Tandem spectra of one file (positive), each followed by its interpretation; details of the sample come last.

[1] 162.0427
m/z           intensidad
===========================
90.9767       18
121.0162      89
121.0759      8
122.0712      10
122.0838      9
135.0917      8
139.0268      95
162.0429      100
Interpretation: Not annotated. Retention time: 7.5 min.

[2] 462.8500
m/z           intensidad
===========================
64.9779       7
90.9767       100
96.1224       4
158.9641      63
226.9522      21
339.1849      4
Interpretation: Probably not a sample metabolite as such: salt cluster ion, C4H8O10Cl2Na6K+. Confidence 0.87. Retention time: 7.5 min.

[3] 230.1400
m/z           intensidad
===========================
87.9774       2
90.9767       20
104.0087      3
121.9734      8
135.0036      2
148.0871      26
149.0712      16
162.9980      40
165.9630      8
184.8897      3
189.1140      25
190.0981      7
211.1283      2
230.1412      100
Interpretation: Best ion formula, uncertain: C12H16N5+. A better scan would help confirm this. Retention time: 7.5 min.

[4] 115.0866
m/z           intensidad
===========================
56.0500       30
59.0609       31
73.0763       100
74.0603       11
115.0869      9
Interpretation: C5H11N2O+; most likely C5H10N2O as [M+H]+. No structure assigned. Confidence 0.90. Retention time: 7.5 min.
Annotated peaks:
  56.0500 = C3H6N+ (C2H5NO lost)
  59.0609 = C2H7N2+ (C3H4O lost)
  73.0763 = C3H9N2+ (C2H2O lost)
  74.0603 = C3H8NO+ (C2H3N lost)
  115.0869 = C5H11N2O+ precursor
Candidates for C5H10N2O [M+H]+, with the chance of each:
  N-(1-aminopropylidene)acetamide, CCC(N)=NC(C)=O, p=10%
  N-ethanimidoyl-N-methylacetamide, CC(=N)N(C)C(C)=O, p=5%
  none of these, p=85%

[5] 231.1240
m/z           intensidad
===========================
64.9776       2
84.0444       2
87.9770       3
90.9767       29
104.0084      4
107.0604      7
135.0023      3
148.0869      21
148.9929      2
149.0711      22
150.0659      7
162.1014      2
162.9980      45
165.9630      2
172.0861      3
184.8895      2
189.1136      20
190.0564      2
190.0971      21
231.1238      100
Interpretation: The ion is C12H15N4O+. A better scan would help confirm this. Confidence 0.97. Retention time: 7.5 min.
Annotated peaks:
  84.0444 = C4H6NO+
  107.0604 = C6H7N2+
  148.0869 = C8H10N3+ (C4H5NO lost)
  149.0711 = C8H9N2O+ (C4H6N2 lost)
  150.0659 = C7H8N3O+ (C5H7N lost)
  172.0861 = C10H10N3+ (C2H5NO lost)
  189.1136 = C10H13N4+ (C2H2O lost)
  190.0971 = C10H12N3O+ (C2H3N lost)
  231.1238 = C12H15N4O+ precursor

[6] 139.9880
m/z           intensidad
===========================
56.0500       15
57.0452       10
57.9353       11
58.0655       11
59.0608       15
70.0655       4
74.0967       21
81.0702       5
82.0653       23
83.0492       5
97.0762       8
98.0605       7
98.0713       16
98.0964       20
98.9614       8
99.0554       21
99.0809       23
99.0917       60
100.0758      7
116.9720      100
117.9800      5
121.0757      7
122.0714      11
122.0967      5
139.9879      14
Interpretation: No confident match or formula. Retention time: 7.5 min.

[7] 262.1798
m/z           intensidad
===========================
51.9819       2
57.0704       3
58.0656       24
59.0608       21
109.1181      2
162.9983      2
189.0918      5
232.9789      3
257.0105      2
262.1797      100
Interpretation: The ion is C16H24NO2+. A better scan would help confirm this. Confidence 0.97. Retention time: 7.5 min.
Annotated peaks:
  57.0704 = C4H9+
  58.0656 = C3H8N+
  189.0918 = C12H13O2+ (C4H11N lost)
  262.1797 = C16H24NO2+ precursor

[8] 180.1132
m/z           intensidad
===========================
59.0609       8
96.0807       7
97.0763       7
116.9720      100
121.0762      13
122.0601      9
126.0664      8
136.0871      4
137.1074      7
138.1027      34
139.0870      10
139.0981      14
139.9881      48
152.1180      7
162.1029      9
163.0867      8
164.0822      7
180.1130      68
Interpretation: C9H14N3O+; most likely C9H13N3O as [M+H]+. No structure assigned. Retention time: 7.6 min.

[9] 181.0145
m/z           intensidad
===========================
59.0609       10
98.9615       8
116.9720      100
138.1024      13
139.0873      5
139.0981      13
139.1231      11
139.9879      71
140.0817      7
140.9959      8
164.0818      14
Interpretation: Probably not a sample metabolite as such: nickel adduct ion, NiC6H9N3+. Confidence 0.54. Retention time: 7.6 min.

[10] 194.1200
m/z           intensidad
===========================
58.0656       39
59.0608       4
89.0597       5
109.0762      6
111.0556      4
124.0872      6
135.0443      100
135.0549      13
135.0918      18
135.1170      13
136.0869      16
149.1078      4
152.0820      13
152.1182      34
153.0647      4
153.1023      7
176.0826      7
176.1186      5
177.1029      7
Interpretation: By mass alone: 89.0597 C4H9O2+, 58.0656 C3H8N+. Retention time: 7.6 min.

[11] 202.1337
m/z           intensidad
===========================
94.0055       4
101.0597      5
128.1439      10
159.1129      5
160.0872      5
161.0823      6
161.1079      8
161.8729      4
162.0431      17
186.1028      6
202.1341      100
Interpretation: Best ion formula, uncertain: C12H16N3+. A better scan would help confirm this. Retention time: 7.6 min.

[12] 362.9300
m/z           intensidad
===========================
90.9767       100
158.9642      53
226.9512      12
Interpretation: Probably not a sample metabolite as such: salt cluster ion, C2H9O10SNa6+. Confidence 0.97. Retention time: 7.6 min.

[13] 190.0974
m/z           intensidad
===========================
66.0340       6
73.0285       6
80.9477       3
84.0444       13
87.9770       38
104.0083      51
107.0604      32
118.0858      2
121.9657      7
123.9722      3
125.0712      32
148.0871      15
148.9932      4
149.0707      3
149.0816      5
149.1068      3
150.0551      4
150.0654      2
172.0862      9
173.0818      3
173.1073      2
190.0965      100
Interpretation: Best ion formula, uncertain: C10H12N3O+. Confidence 0.66. Retention time: 7.6 min.
Annotated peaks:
  66.0340 = C4H4N+
  84.0444 = C4H6NO+
  107.0604 = C6H7N2+ (C4H5NO lost)
  125.0712 = C6H9N2O+ (C4H3N lost)
  148.0871 = C8H10N3+ (C2H2O lost)
  149.0707 = C8H9N2O+ (C2H3N lost)
  150.0654 = C7H8N3O+ (C3H4 lost)
  172.0862 = C10H10N3+ (H2O lost)
  190.0965 = C10H12N3O+ precursor
Candidates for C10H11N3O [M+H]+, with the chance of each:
  Cc1cc(C)n2c(=O)cc(C)nc2n1 (in silico), p=11%
  none of these, p=89%

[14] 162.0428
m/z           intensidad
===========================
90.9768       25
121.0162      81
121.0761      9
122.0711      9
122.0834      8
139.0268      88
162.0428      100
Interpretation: Unassigned. Retention time: 7.6 min.

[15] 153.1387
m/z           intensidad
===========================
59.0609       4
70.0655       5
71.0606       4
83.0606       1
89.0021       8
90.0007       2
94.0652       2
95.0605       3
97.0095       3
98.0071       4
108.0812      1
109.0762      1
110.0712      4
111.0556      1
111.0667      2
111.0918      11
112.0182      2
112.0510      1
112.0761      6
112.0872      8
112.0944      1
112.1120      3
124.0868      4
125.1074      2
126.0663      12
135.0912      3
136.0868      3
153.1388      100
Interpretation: Best ion formula, uncertain: C9H17N2+. Retention time: 7.7 min.

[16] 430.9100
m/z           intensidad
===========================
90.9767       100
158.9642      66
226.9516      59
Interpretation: Likely inorganic or metal-containing ion. Confidence 0.80. Retention time: 7.7 min.

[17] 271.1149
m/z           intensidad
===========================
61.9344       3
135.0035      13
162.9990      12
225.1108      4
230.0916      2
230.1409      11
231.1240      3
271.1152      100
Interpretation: Likely inorganic or metal-containing ion. A better scan would help confirm this. Confidence 0.78. Retention time: 7.7 min.

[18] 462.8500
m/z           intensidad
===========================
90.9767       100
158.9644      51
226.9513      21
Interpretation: Probably not a sample metabolite as such: salt cluster ion, C4H8O10Cl2Na6K+. Confidence 0.87. Retention time: 7.7 min.

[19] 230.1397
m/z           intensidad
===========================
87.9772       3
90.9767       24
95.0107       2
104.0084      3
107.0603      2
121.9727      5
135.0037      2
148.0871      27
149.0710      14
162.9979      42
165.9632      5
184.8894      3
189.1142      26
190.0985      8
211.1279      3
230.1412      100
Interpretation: Best ion formula, uncertain: C12H16N5+. A better scan would help confirm this. Retention time: 7.7 min.

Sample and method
Acquired on: Q Exactive
Study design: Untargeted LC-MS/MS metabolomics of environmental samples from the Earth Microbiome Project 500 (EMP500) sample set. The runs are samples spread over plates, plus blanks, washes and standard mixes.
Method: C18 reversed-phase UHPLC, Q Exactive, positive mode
Run type: blank
Data set: EMP 500 Metabolomics
Keywords: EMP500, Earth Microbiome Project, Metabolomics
